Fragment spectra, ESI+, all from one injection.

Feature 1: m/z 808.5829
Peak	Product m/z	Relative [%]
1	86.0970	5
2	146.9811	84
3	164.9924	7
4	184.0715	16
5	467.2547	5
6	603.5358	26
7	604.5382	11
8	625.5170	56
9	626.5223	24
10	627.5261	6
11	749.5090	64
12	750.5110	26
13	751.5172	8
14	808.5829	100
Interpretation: Ion C44H84NNaO8P+, likely [M+Na]+ of C44H84NO8P; structure open. Likely class: Glycerophospholipids. (p = 0.71). tR 8.9 min.
Peak formulas, by exact mass: 808.5829 C44H84NNaO8P+ precursor; 749.5090 C41H75NaO8P+ loss of C3H9N; 467.2547 C23H41NaO6P+; 164.9924 C2H7NaO5P+; 146.9811 C2H5NaO4P+; 86.0970 C5H12N+

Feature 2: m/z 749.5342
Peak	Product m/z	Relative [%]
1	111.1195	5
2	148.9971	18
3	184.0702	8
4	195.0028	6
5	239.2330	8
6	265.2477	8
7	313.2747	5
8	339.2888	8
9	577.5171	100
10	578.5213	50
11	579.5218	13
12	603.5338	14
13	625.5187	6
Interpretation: Ion C40H78O10P+, likely [M+H]+ of C40H77O10P; structure open. Likely class: Glycerophospholipids. (p = 0.93). tR 9.2 min.
Peak formulas, by exact mass: 625.5187 C34H74O7P+ loss of C6H4O3; 603.5338 C39H71O4+ loss of CH7O6P; 577.5171 C37H69O4+ loss of C3H9O6P; 339.2888 C21H39O3+; 313.2747 C19H37O3+

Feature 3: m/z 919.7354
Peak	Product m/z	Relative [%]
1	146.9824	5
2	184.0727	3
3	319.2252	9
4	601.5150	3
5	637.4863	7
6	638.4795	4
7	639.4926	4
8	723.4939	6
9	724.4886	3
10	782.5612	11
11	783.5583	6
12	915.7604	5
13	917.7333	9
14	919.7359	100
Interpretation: Tentative composition C57H100NaO7+. A better scan would help confirm this. tR 9.4 min.

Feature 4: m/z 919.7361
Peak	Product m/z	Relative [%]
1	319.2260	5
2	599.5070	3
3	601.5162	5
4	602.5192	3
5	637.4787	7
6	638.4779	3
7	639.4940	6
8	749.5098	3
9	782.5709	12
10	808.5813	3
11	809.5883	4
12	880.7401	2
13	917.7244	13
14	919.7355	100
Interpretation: Tentative composition C57H100NaO7+. tR 9.5 min.

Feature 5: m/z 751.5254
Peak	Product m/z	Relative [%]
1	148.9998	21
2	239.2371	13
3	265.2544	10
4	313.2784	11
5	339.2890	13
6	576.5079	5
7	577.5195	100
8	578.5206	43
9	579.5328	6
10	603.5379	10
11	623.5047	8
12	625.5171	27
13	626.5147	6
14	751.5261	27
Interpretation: Tentatively CCCCCCCCC=CCCCCCCCC(=O)OCC(COP(=O)(O)OCC)OC(=O)CCCCCCCC=CCCCCCCCC or a related isomer (C41H77O8P, [M+Na]+). (p = 0.62). tR 9.5 min.
Peak formulas, by exact mass: 751.5261 C41H77NaO8P+ precursor; 603.5379 C39H71O4+ loss of C2H6NaO4P; 239.2371 C16H31O+
Structure candidates for C41H77O8P [M+Na]+, most likely first: CCCCCCCCC=CCCCCCCCC(=O)OCC(COP(=O)(O)OCC)OC(=O)CCCCCCCC=CCCCCCCCC: 0.62; other: 0.38

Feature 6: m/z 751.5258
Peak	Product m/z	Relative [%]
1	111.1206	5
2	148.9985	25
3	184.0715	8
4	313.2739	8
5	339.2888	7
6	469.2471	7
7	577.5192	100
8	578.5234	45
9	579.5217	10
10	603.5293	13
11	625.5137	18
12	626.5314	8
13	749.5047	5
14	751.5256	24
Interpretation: Tentatively CCCCCCCCC=CCCCCCCCC(=O)OCC(COP(=O)(O)OCC)OC(=O)CCCCCCCC=CCCCCCCCC or a related isomer (C41H77O8P, [M+Na]+). (p = 0.61). tR 9.6 min.
Peak formulas, by exact mass: 751.5256 C41H77NaO8P+ precursor; 313.2739 C19H37O3+
Structure candidates for C41H77O8P [M+Na]+, most likely first: CCCCCCCCC=CCCCCCCCC(=O)OCC(COP(=O)(O)OCC)OC(=O)CCCCCCCC=CCCCCCCCC: 0.61; other: 0.39

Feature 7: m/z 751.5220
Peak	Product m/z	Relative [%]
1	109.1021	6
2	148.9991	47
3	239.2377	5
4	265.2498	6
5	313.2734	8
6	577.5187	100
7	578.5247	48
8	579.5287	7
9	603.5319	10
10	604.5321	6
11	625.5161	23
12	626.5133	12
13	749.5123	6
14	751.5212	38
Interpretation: Tentatively CCCCCCCCC=CCCCCCCCC(=O)OCC(COP(=O)(O)OCC)OC(=O)CCCCCCCC=CCCCCCCCC or a related isomer (C41H77O8P, [M+Na]+). (p = 0.62). tR 9.6 min.
Peak formulas, by exact mass: 751.5212 C41H77NaO8P+ precursor; 313.2734 C19H37O3+; 265.2498 C16H34NaO+; 239.2377 C16H31O+; 109.1021 C8H13+
Structure candidates for C41H77O8P [M+Na]+, most likely first: CCCCCCCCC=CCCCCCCCC(=O)OCC(COP(=O)(O)OCC)OC(=O)CCCCCCCC=CCCCCCCCC: 0.62; other: 0.38

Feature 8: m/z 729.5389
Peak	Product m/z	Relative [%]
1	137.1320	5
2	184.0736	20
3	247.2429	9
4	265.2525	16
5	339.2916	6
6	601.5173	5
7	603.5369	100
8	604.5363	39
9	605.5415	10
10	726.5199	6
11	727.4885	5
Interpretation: Tentatively CCCCCCCCC=CCCCCCCCC(=O)OCC(COP(=O)(O)OCC)OC(=O)CCCCCCCC=CCCCCCCCC or a related isomer (C41H77O8P, [M+H]+). Likely class: Glycerophospholipids. (p = 0.54). tR 9.7 min.
Peak formulas, by exact mass: 603.5369 C39H71O4+ loss of C2H7O4P; 601.5173 C39H69O4+ loss of C2H9O4P; 339.2916 C21H39O3+; 265.2525 C18H33O+; 247.2429 C18H31+; 184.0736 C9H12O4+•; 137.1320 C10H17+
Structure candidates for C41H77O8P [M+H]+, most likely first: CCCCCCCCC=CCCCCCCCC(=O)OCC(COP(=O)(O)OCC)OC(=O)CCCCCCCC=CCCCCCCCC: 0.54; CCCCCCCCC=CCCCCCCCC(=O)OCC(COP(=O)(OC)OC)OC(=O)CCCCCCCC=CCCCCCCCC: 0.07; CCCCCCCC=CCCCCCCCC(=O)OCC(COP(=O)(O)OCC)OC(=O)CCCCCCCC=CCCCCCCCCC: 0.05; other: 0.34

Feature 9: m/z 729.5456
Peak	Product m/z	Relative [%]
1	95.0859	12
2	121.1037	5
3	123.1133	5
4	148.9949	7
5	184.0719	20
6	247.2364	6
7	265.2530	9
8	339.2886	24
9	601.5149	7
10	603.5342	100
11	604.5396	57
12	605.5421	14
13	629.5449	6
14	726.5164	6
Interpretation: Tentatively CCCCCCCCC=CCCCCCCCC(=O)OCC(COP(=O)(O)OCC)OC(=O)CCCCCCCC=CCCCCCCCC or a related isomer (C41H77O8P, [M+H]+). Likely class: Glycerophospholipids. (p = 0.55). tR 9.8 min.
Peak formulas, by exact mass: 604.5396 C39H72O4+•; 603.5342 C39H71O4+ loss of C2H7O4P; 339.2886 C21H39O3+; 265.2530 C18H33O+; 184.0719 C9H12O4+•; 95.0859 C7H11+
Structure candidates for C41H77O8P [M+H]+, most likely first: CCCCCCCCC=CCCCCCCCC(=O)OCC(COP(=O)(O)OCC)OC(=O)CCCCCCCC=CCCCCCCCC: 0.55; CCCCCCCCC=CCCCCCCCC(=O)OCC(COP(=O)(OC)OC)OC(=O)CCCCCCCC=CCCCCCCCC: 0.07; CCCCCCCC=CCCCCCCCC(=O)OCC(COP(=O)(O)OCC)OC(=O)CCCCCCCC=CCCCCCCCCC: 0.05; other: 0.33

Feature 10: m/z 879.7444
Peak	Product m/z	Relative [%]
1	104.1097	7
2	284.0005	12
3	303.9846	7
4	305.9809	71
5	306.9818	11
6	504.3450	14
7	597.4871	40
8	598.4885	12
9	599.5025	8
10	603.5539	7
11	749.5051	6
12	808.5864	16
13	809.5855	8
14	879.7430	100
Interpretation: Tentative composition C57H99O6+. tR 9.8 min.

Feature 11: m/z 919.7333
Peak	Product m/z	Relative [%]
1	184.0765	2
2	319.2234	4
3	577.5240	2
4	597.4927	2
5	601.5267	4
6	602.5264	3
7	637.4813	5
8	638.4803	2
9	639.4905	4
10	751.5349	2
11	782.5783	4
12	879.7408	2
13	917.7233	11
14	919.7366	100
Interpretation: Tentative composition C57H100NaO7+. A better scan would help confirm this. tR 9.9 min.

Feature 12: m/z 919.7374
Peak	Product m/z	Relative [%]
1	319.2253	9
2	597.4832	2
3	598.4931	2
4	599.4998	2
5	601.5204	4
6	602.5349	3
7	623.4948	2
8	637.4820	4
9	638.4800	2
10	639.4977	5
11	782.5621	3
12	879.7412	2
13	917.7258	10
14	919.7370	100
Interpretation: Tentative composition C57H100NaO7+. Likely class: Glycerolipids. (p = 0.90). tR 10.0 min.
Peak formulas, by exact mass: 919.7370 C57H100NaO7+ precursor; 597.4832 C37H66NaO4+

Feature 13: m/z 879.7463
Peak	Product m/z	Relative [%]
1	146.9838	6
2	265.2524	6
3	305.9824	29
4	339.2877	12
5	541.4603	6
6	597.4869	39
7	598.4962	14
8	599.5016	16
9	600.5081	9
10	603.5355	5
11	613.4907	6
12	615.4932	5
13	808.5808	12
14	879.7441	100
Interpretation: Tentative composition C57H99O6+. tR 10.2 min.
Peak formulas, by exact mass: 879.7441 C57H99O6+ precursor; 603.5355 C39H71O4+; 600.5081 C39H68O4+•; 599.5016 C39H67O4+; 598.4962 C39H66O4+•; 597.4869 C39H65O4+; 541.4603 C36H61O3+; 339.2877 C21H39O3+; 265.2524 C18H33O+

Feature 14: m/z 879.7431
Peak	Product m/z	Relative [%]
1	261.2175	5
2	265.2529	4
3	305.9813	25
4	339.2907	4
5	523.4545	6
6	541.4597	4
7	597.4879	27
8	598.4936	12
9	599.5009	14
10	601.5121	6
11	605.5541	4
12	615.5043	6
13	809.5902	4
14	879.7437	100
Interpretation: Ion C57H99O6+, likely [M+H]+ of C57H98O6; structure open. Likely class: Glycerolipids. (p = 0.86). tR 10.3 min.
Peak formulas, by exact mass: 879.7437 C57H99O6+ precursor; 605.5541 C39H73O4+; 599.5009 C39H67O4+; 597.4879 C39H65O4+; 541.4597 C36H61O3+; 523.4545 C36H59O2+; 339.2907 C21H39O3+; 265.2529 C18H33O+

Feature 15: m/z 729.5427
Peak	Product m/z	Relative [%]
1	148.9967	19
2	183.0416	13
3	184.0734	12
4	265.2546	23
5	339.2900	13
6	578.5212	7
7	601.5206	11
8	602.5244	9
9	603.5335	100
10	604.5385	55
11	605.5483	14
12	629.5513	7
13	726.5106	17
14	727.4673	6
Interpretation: Tentatively CCCCCCCCC=CCCCCCCCC(=O)OCC(COP(=O)(O)OCC)OC(=O)CCCCCCCC=CCCCCCCCC or a related isomer (C41H77O8P, [M+H]+). Likely class: Glycerophospholipids. (p = 0.55). tR 10.3 min.
Peak formulas, by exact mass: 629.5513 C41H73O4+ loss of H5O4P; 605.5483 C39H73O4+ loss of C2H5O4P; 604.5385 C39H72O4+•; 603.5335 C39H71O4+ loss of C2H7O4P; 601.5206 C39H69O4+ loss of C2H9O4P; 339.2900 C21H39O3+; 184.0734 C9H12O4+•; 183.0416 C5H12O5P+
Structure candidates for C41H77O8P [M+H]+, most likely first: CCCCCCCCC=CCCCCCCCC(=O)OCC(COP(=O)(O)OCC)OC(=O)CCCCCCCC=CCCCCCCCC: 0.55; CCCCCCCCC=CCCCCCCCC(=O)OCC(COP(=O)(OC)OC)OC(=O)CCCCCCCC=CCCCCCCCC: 0.07; CCCCCCCC=CCCCCCCCC(=O)OCC(COP(=O)(O)OCC)OC(=O)CCCCCCCC=CCCCCCCCCC: 0.05; other: 0.33

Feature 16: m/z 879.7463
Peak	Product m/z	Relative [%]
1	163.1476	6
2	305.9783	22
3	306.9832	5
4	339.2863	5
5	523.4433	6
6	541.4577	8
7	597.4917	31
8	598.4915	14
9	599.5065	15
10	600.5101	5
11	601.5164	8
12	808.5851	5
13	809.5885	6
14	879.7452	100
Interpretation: Ion C57H99O6+, likely [M+H]+ of C57H98O6; structure open. tR 10.4 min.

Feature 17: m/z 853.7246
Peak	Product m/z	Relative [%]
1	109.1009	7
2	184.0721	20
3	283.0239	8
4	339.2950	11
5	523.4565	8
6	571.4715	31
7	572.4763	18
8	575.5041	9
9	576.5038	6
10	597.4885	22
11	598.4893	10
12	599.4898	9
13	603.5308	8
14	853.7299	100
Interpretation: Unknown. tR 10.4 min.

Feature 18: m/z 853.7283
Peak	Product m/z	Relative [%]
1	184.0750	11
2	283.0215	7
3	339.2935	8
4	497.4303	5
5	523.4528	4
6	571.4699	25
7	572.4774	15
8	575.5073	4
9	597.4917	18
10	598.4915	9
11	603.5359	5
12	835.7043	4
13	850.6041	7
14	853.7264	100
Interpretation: No annotation. tR 10.5 min.

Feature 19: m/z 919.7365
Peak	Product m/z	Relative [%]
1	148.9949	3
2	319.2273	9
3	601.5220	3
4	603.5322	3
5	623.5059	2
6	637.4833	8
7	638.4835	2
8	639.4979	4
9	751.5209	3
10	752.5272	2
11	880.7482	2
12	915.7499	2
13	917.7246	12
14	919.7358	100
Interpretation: Tentative composition C57H100NaO7+. Likely class: Glycerolipids. (p = 0.90). tR 10.5 min.
Peak formulas, by exact mass: 919.7358 C57H100NaO7+ precursor; 623.5059 C41H67O4+; 601.5220 C39H69O4+; 319.2273 C20H31O3+

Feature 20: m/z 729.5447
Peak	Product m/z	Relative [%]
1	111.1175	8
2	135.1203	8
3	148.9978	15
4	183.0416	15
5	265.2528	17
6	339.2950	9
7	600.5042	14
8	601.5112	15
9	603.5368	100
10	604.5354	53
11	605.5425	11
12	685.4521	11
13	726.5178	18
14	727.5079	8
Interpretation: Tentatively CCCCCCCCC=CCCCCCCCC(=O)OCC(COP(=O)(O)OCC)OC(=O)CCCCCCCC=CCCCCCCCC or a related isomer (C41H77O8P, [M+H]+). Likely class: Glycerophospholipids. (p = 0.54). tR 10.6 min.
Peak formulas, by exact mass: 603.5368 C39H71O4+ loss of C2H7O4P; 265.2528 C18H33O+; 183.0416 C5H12O5P+; 111.1175 C8H15+
Structure candidates for C41H77O8P [M+H]+, most likely first: CCCCCCCCC=CCCCCCCCC(=O)OCC(COP(=O)(O)OCC)OC(=O)CCCCCCCC=CCCCCCCCC: 0.54; CCCCCCCCC=CCCCCCCCC(=O)OCC(COP(=O)(OC)OC)OC(=O)CCCCCCCC=CCCCCCCCC: 0.07; CCCCCCCC=CCCCCCCCC(=O)OCC(COP(=O)(O)OCC)OC(=O)CCCCCCCC=CCCCCCCCCC: 0.05; other: 0.34

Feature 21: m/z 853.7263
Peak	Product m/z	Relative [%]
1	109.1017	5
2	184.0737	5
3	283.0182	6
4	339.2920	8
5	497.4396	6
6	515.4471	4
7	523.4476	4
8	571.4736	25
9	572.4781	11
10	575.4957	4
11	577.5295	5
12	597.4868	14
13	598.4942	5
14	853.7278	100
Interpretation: Ion C55H97O6+, likely [M+H]+ of C55H96O6; structure open. Likely class: Glycerolipids. (p = 0.76). tR 10.6 min.
Peak formulas, by exact mass: 853.7278 C55H97O6+ precursor; 598.4942 C39H66O4+•; 597.4868 C39H65O4+; 571.4736 C37H63O4+; 523.4476 C36H59O2+; 515.4471 C34H59O3+; 184.0737 C9H12O4+•; 109.1017 C8H13+

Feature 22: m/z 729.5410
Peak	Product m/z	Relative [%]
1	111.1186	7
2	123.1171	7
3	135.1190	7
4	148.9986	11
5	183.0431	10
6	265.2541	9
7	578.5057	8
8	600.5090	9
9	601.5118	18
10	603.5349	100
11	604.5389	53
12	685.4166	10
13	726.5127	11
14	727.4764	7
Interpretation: Tentatively CCCCCCCCC=CCCCCCCCC(=O)OCC(COP(=O)(O)OCC)OC(=O)CCCCCCCC=CCCCCCCCC or a related isomer (C41H77O8P, [M+H]+). Likely class: Glycerophospholipids. (p = 0.54). tR 10.6 min.
Peak formulas, by exact mass: 604.5389 C39H72O4+•; 603.5349 C39H71O4+ loss of C2H7O4P; 265.2541 C18H33O+; 183.0431 C12H7O2+; 123.1171 C9H15+
Structure candidates for C41H77O8P [M+H]+, most likely first: CCCCCCCCC=CCCCCCCCC(=O)OCC(COP(=O)(O)OCC)OC(=O)CCCCCCCC=CCCCCCCCC: 0.54; CCCCCCCCC=CCCCCCCCC(=O)OCC(COP(=O)(OC)OC)OC(=O)CCCCCCCC=CCCCCCCCC: 0.07; CCCCCCCC=CCCCCCCCC(=O)OCC(COP(=O)(O)OCC)OC(=O)CCCCCCCC=CCCCCCCCCC: 0.05; other: 0.34

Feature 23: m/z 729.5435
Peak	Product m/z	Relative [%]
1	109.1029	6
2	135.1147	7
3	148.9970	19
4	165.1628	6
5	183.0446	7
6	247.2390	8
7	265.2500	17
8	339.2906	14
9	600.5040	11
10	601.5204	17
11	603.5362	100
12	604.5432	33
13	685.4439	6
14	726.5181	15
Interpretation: Tentatively CCCCCCCCC=CCCCCCCCC(=O)OCC(COP(=O)(O)OCC)OC(=O)CCCCCCCC=CCCCCCCCC or a related isomer (C41H77O8P, [M+H]+). Likely class: Glycerophospholipids. (p = 0.54). tR 10.8 min.
Peak formulas, by exact mass: 604.5432 C39H72O4+•; 603.5362 C39H71O4+ loss of C2H7O4P; 601.5204 C39H69O4+ loss of C2H9O4P; 339.2906 C21H39O3+; 183.0446 C12H7O2+; 165.1628 C12H21+
Structure candidates for C41H77O8P [M+H]+, most likely first: CCCCCCCCC=CCCCCCCCC(=O)OCC(COP(=O)(O)OCC)OC(=O)CCCCCCCC=CCCCCCCCC: 0.54; CCCCCCCCC=CCCCCCCCC(=O)OCC(COP(=O)(OC)OC)OC(=O)CCCCCCCC=CCCCCCCCC: 0.07; CCCCCCCC=CCCCCCCCC(=O)OCC(COP(=O)(O)OCC)OC(=O)CCCCCCCC=CCCCCCCCCC: 0.05; other: 0.34

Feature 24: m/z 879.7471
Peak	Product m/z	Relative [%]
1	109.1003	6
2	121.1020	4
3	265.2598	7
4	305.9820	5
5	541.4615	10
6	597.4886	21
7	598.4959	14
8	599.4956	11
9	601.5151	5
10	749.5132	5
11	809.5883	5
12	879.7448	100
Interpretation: Ion C57H99O6+, likely [M+H]+ of C57H98O6; structure open. Likely class: Glycerolipids. (p = 0.81). tR 10.9 min.
Peak formulas, by exact mass: 879.7448 C57H99O6+ precursor; 601.5151 C39H69O4+; 598.4959 C39H66O4+•; 597.4886 C39H65O4+; 541.4615 C36H61O3+; 121.1020 C9H13+; 109.1003 C8H13+

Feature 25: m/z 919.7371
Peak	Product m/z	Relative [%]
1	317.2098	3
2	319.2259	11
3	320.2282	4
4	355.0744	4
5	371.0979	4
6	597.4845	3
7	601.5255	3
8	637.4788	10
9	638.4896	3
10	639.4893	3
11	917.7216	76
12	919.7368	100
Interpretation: Tentative composition C57H100NaO7+. tR 11.0 min.

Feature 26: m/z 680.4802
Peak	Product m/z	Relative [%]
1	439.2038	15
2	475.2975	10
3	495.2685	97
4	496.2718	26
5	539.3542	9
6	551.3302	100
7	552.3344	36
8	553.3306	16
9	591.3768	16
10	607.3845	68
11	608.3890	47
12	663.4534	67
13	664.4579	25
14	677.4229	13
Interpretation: Tentative composition C42H67NO4P+. Likely class: Organic phosphoric acids and derivatives. (p = 0.86). tR 11.8 min.
Peak formulas, by exact mass: 663.4534 C42H64O4P+ loss of NH3; 608.3890 C37H55NO4P+ loss of C5H12; 553.3306 C33H48NO4P+•; 551.3302 C34H48O4P+ loss of C8H19N; 495.2685 C30H40O4P+ loss of C12H27N; 475.2975 C28H44O4P+; 439.2038 C26H32O4P+

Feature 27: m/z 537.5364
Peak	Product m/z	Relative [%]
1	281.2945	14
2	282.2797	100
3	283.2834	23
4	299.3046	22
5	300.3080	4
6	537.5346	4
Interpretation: Tentatively N-[2-(hexadecanoylamino)ethyl]hexadecanamide, CCCCCCCCCCCCCCCC(=O)NCCNC(=O)CCCCCCCCCCCCCCC or a related isomer (C34H68N2O2, [M+H]+). Likely class: Fatty Acyls. (p = 0.68). tR 12.0 min.
Peak formulas, by exact mass: 537.5346 C34H69N2O2+ precursor; 299.3046 C18H39N2O+; 282.2797 C18H36NO+; 281.2945 C18H37N2+
Structure candidates for C34H68N2O2 [M+H]+, most likely first: N-[2-(hexadecanoylamino)ethyl]hexadecanamide, CCCCCCCCCCCCCCCC(=O)NCCNC(=O)CCCCCCCCCCCCCCC: 0.68; other: 0.32

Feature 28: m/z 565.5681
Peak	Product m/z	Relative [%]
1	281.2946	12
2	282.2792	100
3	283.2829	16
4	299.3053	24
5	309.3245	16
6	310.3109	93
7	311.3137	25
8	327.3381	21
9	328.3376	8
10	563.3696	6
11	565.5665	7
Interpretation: Likely N-[2-(hexadecanoylamino)ethyl]octadecanamide, CCCCCCCCCCCCCCCCCC(=O)NCCNC(=O)CCCCCCCCCCCCCCC or a close isomer (C36H72N2O2, [M+H]+). Likely class: Fatty Acyls. (p = 0.73). tR 13.1 min.
Peak formulas, by exact mass: 565.5665 C36H73N2O2+ precursor; 327.3381 C20H43N2O+; 310.3109 C20H40NO+; 309.3245 C20H41N2+; 299.3053 C18H39N2O+; 282.2792 C18H36NO+; 281.2946 C18H37N2+
Structure candidates for C36H72N2O2 [M+H]+, most likely first: N-[2-(hexadecanoylamino)ethyl]octadecanamide, CCCCCCCCCCCCCCCCCC(=O)NCCNC(=O)CCCCCCCCCCCCCCC: 0.73; other: 0.27

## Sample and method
Instrument: maXis
Sample: method: C18 RP-UHPLC, positive polarity, maXis Impact; run type: blank
Title: GFOP - Food - Plate18 fermentedLQ
Tags: Global FoodOmics, GFOP, food, fermented, liquid, beverage
